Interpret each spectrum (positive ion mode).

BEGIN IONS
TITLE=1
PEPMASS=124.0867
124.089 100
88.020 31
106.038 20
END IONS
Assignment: Tentative composition C6H10N3+. This scan alone may not settle the call. Retention time: 405 s.

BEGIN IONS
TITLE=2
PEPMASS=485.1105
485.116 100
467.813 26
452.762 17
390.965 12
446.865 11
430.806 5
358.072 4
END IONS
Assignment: Tentative composition C23H21F3N2NaO3S+. Another ion of the same compound would help confirm this. Retention time: 421 s.

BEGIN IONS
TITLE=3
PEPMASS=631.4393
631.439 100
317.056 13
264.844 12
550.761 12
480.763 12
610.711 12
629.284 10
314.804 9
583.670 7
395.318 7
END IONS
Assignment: Tentative composition C32H64NaO10+. Another ion of the same compound would help confirm this. Retention time: 455 s.

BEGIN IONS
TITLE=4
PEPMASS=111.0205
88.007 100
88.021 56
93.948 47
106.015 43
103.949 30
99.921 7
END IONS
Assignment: Tentative composition C2H8O3P+. This scan alone may not settle the call. Much of the strong signal is not assigned to this ion. Retention time: 468 s.

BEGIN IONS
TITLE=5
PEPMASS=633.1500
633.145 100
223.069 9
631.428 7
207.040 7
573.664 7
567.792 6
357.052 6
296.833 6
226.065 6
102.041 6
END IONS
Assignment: Tentative composition C27H30NaO16+. This scan alone may not settle the call. Retention time: 488 s.

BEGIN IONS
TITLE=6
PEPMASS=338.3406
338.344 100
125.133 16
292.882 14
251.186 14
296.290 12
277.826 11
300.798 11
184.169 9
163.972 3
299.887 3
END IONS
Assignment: The ion is C22H44NO+. This scan alone may not settle the call. Retention time: 504 s.

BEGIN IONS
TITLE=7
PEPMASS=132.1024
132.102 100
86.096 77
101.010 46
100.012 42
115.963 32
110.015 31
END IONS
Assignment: Ion C6H14NO2+, likely [M+H]+ of C6H13NO2; structure open. Retention time: 509 s.

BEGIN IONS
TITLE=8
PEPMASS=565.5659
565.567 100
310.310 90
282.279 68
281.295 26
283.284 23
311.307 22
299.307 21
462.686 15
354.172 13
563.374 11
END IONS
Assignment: Likely N-[2-(hexadecanoylamino)ethyl]octadecanamide, CCCCCCCCCCCCCCCCCC(=O)NCCNC(=O)CCCCCCCCCCCCCCC or a close isomer (C36H72N2O2, [M+H]+). Retention time: 514 s.
Peaks: m/z 281.295 C18H37N2+; m/z 282.279 C18H36NO+; m/z 299.307 C18H39N2O+; m/z 310.310 C20H40NO+; m/z 311.307 C19H39N2O+; m/z 565.567 precursor
Structure candidates for C36H72N2O2 [M+H]+, most likely first: 71% N-[2-(hexadecanoylamino)ethyl]octadecanamide, CCCCCCCCCCCCCCCCCC(=O)NCCNC(=O)CCCCCCCCCCCCCCC; 29% none of these

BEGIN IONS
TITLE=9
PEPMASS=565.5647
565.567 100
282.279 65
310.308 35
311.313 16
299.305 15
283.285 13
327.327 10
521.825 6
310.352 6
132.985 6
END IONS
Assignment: Likely N-[2-(hexadecanoylamino)ethyl]octadecanamide, CCCCCCCCCCCCCCCCCC(=O)NCCNC(=O)CCCCCCCCCCCCCCC or a close isomer (C36H72N2O2, [M+H]+). Likely class: Fatty Acyls. This scan alone may not settle the call. Retention time: 516 s.
Peaks: m/z 282.279 C18H36NO+; m/z 299.305 C18H39N2O+; m/z 310.308 C20H40NO+; m/z 327.327 C21H43O2+; m/z 565.567 precursor
Structure candidates for C36H72N2O2 [M+H]+, most likely first: 74% N-[2-(hexadecanoylamino)ethyl]octadecanamide, CCCCCCCCCCCCCCCCCC(=O)NCCNC(=O)CCCCCCCCCCCCCCC; 26% none of these

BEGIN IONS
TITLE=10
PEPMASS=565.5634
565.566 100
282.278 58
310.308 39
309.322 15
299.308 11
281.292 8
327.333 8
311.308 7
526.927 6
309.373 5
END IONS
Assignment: Likely N-[2-(hexadecanoylamino)ethyl]octadecanamide, CCCCCCCCCCCCCCCCCC(=O)NCCNC(=O)CCCCCCCCCCCCCCC or a close isomer (C36H72N2O2, [M+H]+). Likely class: Fatty Acyls. This scan alone may not settle the call. Retention time: 517 s.
Peaks: m/z 282.278 C18H36NO+; m/z 299.308 C18H39N2O+; m/z 310.308 C20H40NO+; m/z 311.308 C19H39N2O+; m/z 565.566 precursor
Structure candidates for C36H72N2O2 [M+H]+, most likely first: 74% N-[2-(hexadecanoylamino)ethyl]octadecanamide, CCCCCCCCCCCCCCCCCC(=O)NCCNC(=O)CCCCCCCCCCCCCCC; 26% none of these

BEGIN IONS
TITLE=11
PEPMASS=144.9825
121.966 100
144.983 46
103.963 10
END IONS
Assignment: Tentative composition C5H2N2NaS+. This scan alone may not settle the call. Much of the strong signal is not assigned to this ion. Retention time: 523 s.

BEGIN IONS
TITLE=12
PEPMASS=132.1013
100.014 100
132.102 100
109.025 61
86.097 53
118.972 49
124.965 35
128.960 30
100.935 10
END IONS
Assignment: Tentative composition C6H14NO2+. Much of the strong signal is not assigned to this ion. Retention time: 523 s.

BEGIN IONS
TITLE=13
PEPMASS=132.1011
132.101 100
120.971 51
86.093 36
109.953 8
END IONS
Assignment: Tentative composition C6H14NO2+. Retention time: 527 s.

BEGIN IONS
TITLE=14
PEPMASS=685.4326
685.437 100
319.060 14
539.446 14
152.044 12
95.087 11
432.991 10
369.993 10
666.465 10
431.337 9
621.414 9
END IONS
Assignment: Tentative composition C42H63NaO4P+. Another ion of the same compound would help confirm this. Retention time: 535 s.

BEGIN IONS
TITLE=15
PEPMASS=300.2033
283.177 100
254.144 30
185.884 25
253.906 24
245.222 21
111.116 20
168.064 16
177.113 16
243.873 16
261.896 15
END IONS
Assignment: Tentative composition C12H30NO7+. This scan alone may not settle the call. Retention time: 537 s.

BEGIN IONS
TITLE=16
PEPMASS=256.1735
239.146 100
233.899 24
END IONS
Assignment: Tentative composition C10H26NO6+. This scan alone may not settle the call. Retention time: 544 s.

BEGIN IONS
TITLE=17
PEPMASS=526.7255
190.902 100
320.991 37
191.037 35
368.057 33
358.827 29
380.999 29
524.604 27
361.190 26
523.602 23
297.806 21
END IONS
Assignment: Likely inorganic or metal-containing ion. This scan alone may not settle the call. Retention time: 545 s.

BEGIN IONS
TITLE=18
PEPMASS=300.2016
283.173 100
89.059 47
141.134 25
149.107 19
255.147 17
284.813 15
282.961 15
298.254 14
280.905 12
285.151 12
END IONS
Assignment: The ion is C12H30NO7+. This scan alone may not settle the call. Retention time: 549 s.

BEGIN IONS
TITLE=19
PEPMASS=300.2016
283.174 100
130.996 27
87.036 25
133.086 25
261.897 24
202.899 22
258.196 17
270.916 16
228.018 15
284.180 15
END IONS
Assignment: The ion is C12H30NO7+. This scan alone may not settle the call. Retention time: 551 s.

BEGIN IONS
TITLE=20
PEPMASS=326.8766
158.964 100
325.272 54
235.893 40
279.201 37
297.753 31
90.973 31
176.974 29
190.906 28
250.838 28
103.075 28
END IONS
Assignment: Likely inorganic or metal-containing ion. This scan alone may not settle the call. Retention time: 554 s.

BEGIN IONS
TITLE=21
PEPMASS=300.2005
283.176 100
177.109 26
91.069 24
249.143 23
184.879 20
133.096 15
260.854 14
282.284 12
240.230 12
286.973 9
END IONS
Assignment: Tentative composition C12H30NO7+. This scan alone may not settle the call. Retention time: 554 s.

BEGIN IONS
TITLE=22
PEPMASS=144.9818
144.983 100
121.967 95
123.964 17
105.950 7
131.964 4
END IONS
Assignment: Likely inorganic or metal-containing ion. Retention time: 555 s.

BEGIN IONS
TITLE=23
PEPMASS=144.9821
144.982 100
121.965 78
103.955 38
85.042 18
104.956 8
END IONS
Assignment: The ion is C5H2N2NaS+. This scan alone may not settle the call. Much of the strong signal is not assigned to this ion. Retention time: 558 s.

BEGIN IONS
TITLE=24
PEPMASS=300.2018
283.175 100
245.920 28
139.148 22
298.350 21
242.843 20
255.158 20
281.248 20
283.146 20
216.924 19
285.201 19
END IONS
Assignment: The ion is C12H30NO7+. This scan alone may not settle the call. Retention time: 559 s.

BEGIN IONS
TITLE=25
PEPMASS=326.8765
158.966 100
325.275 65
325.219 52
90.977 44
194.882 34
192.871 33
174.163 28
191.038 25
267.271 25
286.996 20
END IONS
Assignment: Likely inorganic or metal-containing ion. This scan alone may not settle the call. Retention time: 559 s.

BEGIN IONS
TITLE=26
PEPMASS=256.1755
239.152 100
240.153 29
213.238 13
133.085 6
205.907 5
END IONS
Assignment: Likely pentaethylene glycol, OCCOCCOCCOCCOCCO (C10H22O6, [M+NH4]+). This scan alone may not settle the call. Retention time: 561 s.
Peaks: m/z 133.085 C6H13O3+ from *CCOCCOCCO; m/z 239.152 C10H23O6+ loss of NH3
Structure candidates for C10H22O6 [M+NH4]+, most likely first: 76% pentaethylene glycol, OCCOCCOCCOCCOCCO; 24% none of these

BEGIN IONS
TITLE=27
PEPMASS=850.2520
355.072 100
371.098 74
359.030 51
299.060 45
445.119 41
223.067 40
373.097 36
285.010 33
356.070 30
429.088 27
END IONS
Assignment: No confident formula. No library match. Retention time: 562 s.

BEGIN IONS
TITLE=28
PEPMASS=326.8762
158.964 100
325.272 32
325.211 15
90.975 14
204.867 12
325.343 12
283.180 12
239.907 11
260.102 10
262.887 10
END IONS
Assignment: Likely inorganic or metal-containing ion. This scan alone may not settle the call. Retention time: 564 s.

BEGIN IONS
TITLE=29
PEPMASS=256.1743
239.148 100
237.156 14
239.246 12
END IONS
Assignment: Likely pentaethylene glycol, OCCOCCOCCOCCOCCO (C10H22O6, [M+NH4]+). This scan alone may not settle the call. Retention time: 565 s.
Peaks: m/z 239.148 C10H23O6+ loss of NH3
Structure candidates for C10H22O6 [M+NH4]+, most likely first: 78% pentaethylene glycol, OCCOCCOCCOCCOCCO; 22% none of these

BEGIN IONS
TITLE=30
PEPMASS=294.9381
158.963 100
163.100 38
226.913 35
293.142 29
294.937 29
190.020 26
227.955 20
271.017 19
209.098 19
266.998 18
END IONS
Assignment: Likely inorganic or metal-containing ion. This scan alone may not settle the call. Retention time: 572 s.

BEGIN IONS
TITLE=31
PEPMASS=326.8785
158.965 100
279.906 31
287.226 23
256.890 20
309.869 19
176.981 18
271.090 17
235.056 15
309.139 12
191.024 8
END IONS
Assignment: Likely inorganic or metal-containing ion. This scan alone may not settle the call. Retention time: 576 s.

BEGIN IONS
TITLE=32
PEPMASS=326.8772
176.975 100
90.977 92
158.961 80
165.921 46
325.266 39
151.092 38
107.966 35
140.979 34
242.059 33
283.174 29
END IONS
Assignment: Probably not a sample metabolite as such: salt cluster ion, C2H6O6Cl2Na4K+. This scan alone may not settle the call. Retention time: 581 s.

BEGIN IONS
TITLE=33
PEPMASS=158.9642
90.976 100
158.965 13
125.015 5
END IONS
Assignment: Probably not a sample metabolite as such: salt cluster ion, C2H2O4Na3+. This scan alone may not settle the call. Retention time: 582 s.

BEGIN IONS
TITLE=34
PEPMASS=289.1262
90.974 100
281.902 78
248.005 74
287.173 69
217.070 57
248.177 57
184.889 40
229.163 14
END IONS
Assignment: Tentative composition C14H17N4O3+. This scan alone may not settle the call. Retention time: 584 s.

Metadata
Acquired on: maXis
Preparation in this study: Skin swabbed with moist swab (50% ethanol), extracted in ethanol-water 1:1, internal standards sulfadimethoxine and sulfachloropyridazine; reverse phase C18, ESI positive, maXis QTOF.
Method: C18 reverse phase, ESI positive, maXis
Run type: pooled QC
Data set: Shiseido skin samples
Tags: skin, beauty products
